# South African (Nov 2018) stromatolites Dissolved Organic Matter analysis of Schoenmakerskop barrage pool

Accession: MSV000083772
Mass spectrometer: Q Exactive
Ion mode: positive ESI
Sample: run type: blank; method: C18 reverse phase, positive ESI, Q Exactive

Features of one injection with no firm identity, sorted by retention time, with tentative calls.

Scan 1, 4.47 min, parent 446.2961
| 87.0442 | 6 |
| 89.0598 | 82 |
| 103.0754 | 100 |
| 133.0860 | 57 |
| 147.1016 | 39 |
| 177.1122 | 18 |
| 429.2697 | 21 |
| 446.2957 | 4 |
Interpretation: [M+NH4]+ of C19H40O10, probably nonaethylene glycol monomethyl ether, COCCOCCOCCOCCOCCOCCOCCOCCOCCO. Class: Organooxygen compounds.
Candidates for C19H40O10 [M+NH4]+, with the chance of each: nonaethylene glycol monomethyl ether, COCCOCCOCCOCCOCCOCCOCCOCCOCCO: 0.73; other: 0.27
Peak assignments: 87.0442: C4H7O2+; 89.0598: C4H9O2+; 103.0754: C5H11O2+ (*CCOCCOC); 133.0860: C6H13O3+; 147.1016: C7H15O3+ (*CCOCCOCCOC); 177.1122: C8H17O4+; 429.2697: C19H41O10+ (NH3 lost); 446.2957: C19H44NO10+ (precursor)

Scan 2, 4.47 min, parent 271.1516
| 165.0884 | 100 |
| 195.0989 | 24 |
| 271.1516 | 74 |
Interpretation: Unassigned.

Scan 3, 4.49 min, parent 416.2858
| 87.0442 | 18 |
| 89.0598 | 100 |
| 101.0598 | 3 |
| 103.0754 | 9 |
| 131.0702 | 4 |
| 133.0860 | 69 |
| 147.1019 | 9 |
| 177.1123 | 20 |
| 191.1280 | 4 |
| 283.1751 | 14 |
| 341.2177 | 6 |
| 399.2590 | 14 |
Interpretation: Likely formula C18H38O9 ([M+NH4]+, ion C18H42NO9+). Class: Organooxygen compounds.
Candidates for C18H38O9 [M+NH4]+, with the chance of each: 3,6,9,12,15,18,21,24-octaoxahexacosan-1-ol, CCOCCOCCOCCOCCOCCOCCOCCOCCO: 0.41; other: 0.59
Peak assignments: 87.0442: C4H7O2+; 89.0598: C4H9O2+; 103.0754: C5H11O2+; 131.0702: C6H11O3+; 133.0860: C6H13O3+; 147.1019: C7H15O3+; 177.1123: C8H17O4+; 191.1280: C9H19O4+; 283.1751: C12H27O7+; 341.2177: C15H33O8+ (C3H9NO lost); 399.2590: C18H39O9+ (NH3 lost)

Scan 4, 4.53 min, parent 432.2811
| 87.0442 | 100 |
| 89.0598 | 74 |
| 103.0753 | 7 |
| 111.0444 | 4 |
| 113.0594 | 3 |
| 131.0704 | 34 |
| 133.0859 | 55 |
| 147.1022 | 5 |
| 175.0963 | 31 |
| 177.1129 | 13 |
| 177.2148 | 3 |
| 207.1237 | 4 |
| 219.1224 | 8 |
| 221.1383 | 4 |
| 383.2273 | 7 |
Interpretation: [M+NH4]+ of C18H38O10, probably Nonaethylene glycol, OCCOCCOCCOCCOCCOCCOCCOCCOCCO.
Candidates for C18H38O10 [M+NH4]+, with the chance of each: Nonaethylene glycol, OCCOCCOCCOCCOCCOCCOCCOCCOCCO: 0.76; other: 0.24
Peak assignments: 87.0442: C4H7O2+; 89.0598: C4H9O2+ (*CCOCCO); 103.0753: C5H11O2+; 131.0704: C6H11O3+; 133.0859: C6H13O3+ (*CCOCCOCCO); 147.1022: C7H15O3+; 175.0963: C8H15O4+; 177.1129: C8H17O4+ (*CCOCCOCCOCCO); 219.1224: C10H19O5+; 383.2273: C17H35O9+ (CH7NO lost)

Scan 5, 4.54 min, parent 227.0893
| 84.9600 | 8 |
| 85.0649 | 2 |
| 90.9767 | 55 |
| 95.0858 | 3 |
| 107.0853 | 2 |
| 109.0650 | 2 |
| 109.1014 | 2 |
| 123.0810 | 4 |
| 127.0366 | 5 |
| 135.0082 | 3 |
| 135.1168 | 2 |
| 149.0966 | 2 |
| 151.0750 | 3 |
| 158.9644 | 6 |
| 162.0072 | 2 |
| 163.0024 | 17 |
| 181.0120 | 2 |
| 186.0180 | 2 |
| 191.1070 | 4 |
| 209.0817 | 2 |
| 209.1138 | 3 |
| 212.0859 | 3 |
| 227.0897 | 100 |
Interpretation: Tentative composition C9H16NaO5+. The call may need more than this one scan.

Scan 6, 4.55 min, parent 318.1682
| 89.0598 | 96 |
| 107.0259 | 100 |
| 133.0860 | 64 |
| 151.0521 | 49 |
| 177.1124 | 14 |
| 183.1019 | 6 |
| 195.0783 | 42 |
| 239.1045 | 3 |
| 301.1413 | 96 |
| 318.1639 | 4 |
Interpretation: Tentatively OCCOCCOCCOCCOCCOCCCl (C12H25ClO6, [M+NH4]+).
Candidates for C12H25ClO6 [M+NH4]+, with the chance of each: OCCOCCOCCOCCOCCOCCCl: 0.54; other: 0.46
Peak assignments: 89.0598: C4H9O2+; 107.0259: C4H8ClO+; 133.0860: C6H13O3+; 151.0521: C6H12ClO2+; 301.1413: C12H26ClO6+ (NH3 lost)

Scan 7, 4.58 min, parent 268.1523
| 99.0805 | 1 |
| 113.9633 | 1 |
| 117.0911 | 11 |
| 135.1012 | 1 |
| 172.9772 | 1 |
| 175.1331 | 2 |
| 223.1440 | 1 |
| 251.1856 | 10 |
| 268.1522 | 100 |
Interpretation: Likely formula C12H23NO4 ([M+Na]+, ion C12H23NNaO4+). This ion alone may not settle the call.
Peak assignments: 99.0805: C6H11O+; 117.0911: C6H13O2+; 135.1012: C6H15O3+; 175.1331: C9H19O3+ (C3H4NNaO lost); 268.1522: C12H23NNaO4+ (precursor)

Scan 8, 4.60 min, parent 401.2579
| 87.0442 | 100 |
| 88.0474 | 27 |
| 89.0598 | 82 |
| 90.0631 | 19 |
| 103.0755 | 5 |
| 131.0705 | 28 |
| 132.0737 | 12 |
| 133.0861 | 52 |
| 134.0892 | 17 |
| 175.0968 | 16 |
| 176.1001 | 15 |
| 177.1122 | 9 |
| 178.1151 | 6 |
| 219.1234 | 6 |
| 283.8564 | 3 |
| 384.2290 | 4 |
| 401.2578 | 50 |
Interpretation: Likely formula C17H34O9 ([M+NH4]+, ion C17H38NO9+). What was isolated is the M+1 isotope of that ion.
